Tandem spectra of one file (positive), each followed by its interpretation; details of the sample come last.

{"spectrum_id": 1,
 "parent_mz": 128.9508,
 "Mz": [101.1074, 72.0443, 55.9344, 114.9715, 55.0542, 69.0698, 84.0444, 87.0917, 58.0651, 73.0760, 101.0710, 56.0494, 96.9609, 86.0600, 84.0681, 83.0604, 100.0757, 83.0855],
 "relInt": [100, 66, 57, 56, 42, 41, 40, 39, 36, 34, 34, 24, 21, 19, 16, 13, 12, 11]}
Tentative composition C2H3Cl2O2+. The call may need more than this one scan. Much of the strong signal is not assigned to this ion. tR 13.0 min. Collision energy 35.

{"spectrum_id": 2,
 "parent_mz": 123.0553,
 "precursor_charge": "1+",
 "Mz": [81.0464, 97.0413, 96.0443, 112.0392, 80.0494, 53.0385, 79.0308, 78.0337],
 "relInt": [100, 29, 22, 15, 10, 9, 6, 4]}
The ion is C6H7N2O+. Much of the strong signal is not assigned to this ion. tR 13.0 min. Collision energy 35.

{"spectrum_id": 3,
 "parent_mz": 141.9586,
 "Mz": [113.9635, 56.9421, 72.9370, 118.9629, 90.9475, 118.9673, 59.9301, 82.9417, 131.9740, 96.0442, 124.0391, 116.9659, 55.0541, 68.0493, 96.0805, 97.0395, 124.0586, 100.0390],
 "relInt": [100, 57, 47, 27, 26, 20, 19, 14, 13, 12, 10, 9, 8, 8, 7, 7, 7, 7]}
Probably not a sample metabolite as such: iron adduct ion, FeC3H4NO2+. Estimated probability 0.97. tR 13.0 min. Collision energy 35.

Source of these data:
Species: Homo sapiens
Acquired on: Thermo Orbitrap Fusion Lumos Tribrid
Clinical group: leukemia
Method: reversed-phase positive mode
Material: pre-infusion CD19 CAR-T cells
Sample: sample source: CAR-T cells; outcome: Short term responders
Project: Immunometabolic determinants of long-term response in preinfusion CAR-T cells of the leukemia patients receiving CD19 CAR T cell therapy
